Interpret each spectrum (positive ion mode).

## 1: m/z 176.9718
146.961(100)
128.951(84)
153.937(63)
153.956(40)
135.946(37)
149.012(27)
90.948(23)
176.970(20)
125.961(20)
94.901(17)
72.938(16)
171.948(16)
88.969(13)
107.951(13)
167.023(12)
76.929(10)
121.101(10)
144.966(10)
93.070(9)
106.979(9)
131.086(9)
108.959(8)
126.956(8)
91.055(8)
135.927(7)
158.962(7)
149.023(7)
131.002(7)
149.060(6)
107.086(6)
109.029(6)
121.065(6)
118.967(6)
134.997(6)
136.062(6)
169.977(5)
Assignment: Likely inorganic or metal-containing ion. RT 16.0 min.

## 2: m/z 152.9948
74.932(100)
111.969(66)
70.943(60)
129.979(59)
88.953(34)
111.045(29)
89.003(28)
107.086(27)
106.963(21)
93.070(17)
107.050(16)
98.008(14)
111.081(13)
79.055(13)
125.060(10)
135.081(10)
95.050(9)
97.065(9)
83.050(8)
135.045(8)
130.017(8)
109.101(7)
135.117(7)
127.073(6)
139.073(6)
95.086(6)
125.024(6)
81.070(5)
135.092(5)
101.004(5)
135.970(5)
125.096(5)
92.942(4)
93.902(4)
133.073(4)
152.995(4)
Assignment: Likely inorganic or metal-containing ion. This scan alone may not settle the call. RT 16.0 min.

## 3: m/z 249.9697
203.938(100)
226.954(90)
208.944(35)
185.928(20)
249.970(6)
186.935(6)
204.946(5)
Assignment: Likely inorganic or metal-containing ion. RT 16.0 min.

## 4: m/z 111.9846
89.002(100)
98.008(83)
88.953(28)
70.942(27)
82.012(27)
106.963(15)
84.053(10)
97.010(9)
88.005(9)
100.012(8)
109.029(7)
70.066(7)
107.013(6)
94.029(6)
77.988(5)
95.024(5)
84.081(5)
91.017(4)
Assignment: Unassigned. RT 16.0 min.

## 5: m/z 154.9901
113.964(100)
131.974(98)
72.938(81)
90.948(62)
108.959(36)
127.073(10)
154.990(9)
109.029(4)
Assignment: Likely inorganic or metal-containing ion. RT 16.0 min.

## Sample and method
Study organism: Streptomyces
Instrument: Q Exactive
Extract: methanol
Title: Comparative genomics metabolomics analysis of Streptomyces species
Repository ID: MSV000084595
